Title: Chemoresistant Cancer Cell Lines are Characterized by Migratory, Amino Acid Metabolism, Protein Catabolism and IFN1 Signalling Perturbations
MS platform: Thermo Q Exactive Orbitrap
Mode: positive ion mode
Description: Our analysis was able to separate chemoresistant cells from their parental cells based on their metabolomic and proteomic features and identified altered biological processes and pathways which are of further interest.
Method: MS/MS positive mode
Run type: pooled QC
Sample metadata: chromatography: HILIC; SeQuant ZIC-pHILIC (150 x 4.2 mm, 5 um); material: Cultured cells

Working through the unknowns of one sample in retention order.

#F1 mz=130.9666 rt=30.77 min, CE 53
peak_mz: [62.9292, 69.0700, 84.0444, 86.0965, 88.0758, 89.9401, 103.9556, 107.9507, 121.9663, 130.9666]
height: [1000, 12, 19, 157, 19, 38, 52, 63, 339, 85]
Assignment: Probably not a sample metabolite as such: copper adduct ion, CuC3H4N2+.

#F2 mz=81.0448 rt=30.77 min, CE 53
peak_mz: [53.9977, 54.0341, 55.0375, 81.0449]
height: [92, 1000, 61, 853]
annotation: [null, "C3H4N+ (HCN lost)", null, "C4H5N2+ (precursor)"]
Assignment: Likely formula C4H4N2 ([M+H]+, ion C4H5N2+).
Ranked candidates: Pyrimidine, c1cncnc1 as [M+H]+ 0.18 | 1H-imidazol-5-ylmethanol, OCc1cnc[nH]1 as [M+H-H2O]+ 0.07 | Pyrazine, c1cnccn1 as [M+H]+ 0.03 | other 0.72

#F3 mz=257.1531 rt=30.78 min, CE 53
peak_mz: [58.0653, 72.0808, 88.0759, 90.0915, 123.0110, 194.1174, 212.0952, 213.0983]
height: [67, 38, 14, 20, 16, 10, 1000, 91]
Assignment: Neutral losses: C2H7N to 212.0952. By mass alone: 58.0653 C3H8N+.

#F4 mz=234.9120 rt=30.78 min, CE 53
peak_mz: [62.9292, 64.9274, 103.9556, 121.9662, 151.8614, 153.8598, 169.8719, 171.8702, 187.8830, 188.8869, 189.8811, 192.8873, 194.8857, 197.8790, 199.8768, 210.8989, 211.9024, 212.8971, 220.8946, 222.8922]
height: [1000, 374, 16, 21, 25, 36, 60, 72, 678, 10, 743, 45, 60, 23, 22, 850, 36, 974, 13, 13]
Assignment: Likely inorganic or metal-containing ion. The spectrum may be mixed.

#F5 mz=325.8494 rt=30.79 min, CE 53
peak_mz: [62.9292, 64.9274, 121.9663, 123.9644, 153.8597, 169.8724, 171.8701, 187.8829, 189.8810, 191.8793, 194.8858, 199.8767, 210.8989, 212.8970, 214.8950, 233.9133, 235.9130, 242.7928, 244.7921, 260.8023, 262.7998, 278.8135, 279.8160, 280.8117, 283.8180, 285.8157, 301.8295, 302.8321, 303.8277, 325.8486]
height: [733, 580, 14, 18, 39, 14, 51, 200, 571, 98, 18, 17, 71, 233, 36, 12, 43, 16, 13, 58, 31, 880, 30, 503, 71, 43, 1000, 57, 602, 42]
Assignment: Likely inorganic or metal-containing ion.

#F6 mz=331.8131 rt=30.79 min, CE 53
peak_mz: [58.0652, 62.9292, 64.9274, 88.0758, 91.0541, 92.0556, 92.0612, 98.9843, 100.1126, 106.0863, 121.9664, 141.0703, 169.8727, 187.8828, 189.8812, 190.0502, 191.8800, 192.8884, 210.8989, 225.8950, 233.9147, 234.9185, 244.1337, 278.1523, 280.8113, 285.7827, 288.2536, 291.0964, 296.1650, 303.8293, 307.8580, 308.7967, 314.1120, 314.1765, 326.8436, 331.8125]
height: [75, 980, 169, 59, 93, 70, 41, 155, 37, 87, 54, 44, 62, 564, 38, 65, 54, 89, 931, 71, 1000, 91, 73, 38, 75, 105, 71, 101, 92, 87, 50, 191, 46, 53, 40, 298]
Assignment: Likely inorganic or metal-containing ion.

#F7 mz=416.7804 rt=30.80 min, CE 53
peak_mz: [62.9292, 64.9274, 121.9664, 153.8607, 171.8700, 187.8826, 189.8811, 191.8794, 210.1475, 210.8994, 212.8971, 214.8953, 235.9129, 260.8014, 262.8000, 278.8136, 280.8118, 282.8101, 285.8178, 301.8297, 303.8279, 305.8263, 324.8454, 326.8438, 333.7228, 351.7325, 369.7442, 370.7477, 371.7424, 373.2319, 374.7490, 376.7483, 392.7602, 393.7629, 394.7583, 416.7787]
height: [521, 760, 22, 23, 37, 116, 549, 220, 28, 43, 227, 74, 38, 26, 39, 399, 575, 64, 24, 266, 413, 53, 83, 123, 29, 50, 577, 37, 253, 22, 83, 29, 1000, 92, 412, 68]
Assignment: Likely inorganic or metal-containing ion.

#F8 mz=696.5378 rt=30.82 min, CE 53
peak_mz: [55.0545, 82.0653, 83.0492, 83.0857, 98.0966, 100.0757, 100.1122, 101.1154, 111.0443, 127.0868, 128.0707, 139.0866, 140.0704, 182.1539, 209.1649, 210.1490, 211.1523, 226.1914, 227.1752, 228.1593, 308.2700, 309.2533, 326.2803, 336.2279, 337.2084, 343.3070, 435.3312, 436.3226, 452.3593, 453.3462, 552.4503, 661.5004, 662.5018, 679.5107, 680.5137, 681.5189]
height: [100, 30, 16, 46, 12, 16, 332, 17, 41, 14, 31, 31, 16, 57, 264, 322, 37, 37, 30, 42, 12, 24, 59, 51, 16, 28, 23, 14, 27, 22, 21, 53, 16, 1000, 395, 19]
annotation: ["C4H7+", null, null, "C6H11+", null, null, "C6H14N+", null, "C6H7O2+", null, null, null, null, "C11H20NO+", "C12H21N2O+", "C12H20NO2+", null, null, null, "C12H22NO3+", null, null, "C18H36N3O2+", "C18H30N3O3+", null, null, null, null, null, null, null, "C36H65N6O5+ (H2O + NH3 lost)", null, "C36H67N6O6+ (NH3 lost)", null, null]
Assignment: [M+NH4]+ of C36H66N6O6; a weak lead is O=C1CCCCC(=O)NCCCCCCNC(=O)CCCCC(=O)NCCCCCCNC(=O)CCCCC(=O)NCCCCCCN1 or something close to it.
Ranked candidates for C36H66N6O6 [M+NH4]+: O=C1CCCCC(=O)NCCCCCCNC(=O)CCCCC(=O)NCCCCCCNC(=O)CCCCC(=O)NCCCCCCN1 0.36 | other 0.64

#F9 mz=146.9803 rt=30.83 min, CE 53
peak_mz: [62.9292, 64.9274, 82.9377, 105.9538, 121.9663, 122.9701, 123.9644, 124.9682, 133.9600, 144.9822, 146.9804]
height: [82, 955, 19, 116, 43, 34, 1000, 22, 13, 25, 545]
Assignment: Likely inorganic or metal-containing ion.

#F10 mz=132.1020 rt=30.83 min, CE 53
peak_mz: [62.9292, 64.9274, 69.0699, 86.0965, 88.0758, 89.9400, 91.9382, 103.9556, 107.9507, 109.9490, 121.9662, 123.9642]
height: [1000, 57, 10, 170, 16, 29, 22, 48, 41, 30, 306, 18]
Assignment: Likely formula C6H13NO2 ([M+H]+, ion C6H14NO2+). Some main peaks are unassigned, so the spectrum may be mixed.

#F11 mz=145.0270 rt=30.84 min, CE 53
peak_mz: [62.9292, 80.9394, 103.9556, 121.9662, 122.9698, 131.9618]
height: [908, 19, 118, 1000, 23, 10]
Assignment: Likely inorganic or metal-containing ion. The spectrum may be mixed.

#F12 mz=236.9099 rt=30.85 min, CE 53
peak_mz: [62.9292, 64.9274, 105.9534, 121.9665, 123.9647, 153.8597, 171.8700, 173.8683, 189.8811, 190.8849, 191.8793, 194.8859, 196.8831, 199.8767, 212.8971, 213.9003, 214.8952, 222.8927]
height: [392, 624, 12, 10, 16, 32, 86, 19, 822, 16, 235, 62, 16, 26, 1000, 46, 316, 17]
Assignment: Likely inorganic or metal-containing ion. The spectrum may be mixed.

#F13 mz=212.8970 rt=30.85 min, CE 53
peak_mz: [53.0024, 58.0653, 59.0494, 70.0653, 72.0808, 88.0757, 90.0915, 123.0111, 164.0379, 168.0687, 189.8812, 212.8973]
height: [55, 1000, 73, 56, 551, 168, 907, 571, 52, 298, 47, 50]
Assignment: Unknown. The spectrum may be mixed.

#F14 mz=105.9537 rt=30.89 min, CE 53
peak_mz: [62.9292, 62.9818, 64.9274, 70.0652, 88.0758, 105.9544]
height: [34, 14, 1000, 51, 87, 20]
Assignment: Not annotated.

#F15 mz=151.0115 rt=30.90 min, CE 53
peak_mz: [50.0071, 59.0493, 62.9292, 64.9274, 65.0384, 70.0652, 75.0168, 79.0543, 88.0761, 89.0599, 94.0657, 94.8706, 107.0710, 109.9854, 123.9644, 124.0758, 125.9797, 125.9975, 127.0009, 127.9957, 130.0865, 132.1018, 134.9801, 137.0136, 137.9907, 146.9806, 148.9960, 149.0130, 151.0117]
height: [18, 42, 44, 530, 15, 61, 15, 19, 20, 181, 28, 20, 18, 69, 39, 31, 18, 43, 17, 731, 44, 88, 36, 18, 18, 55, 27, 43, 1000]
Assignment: Not annotated.
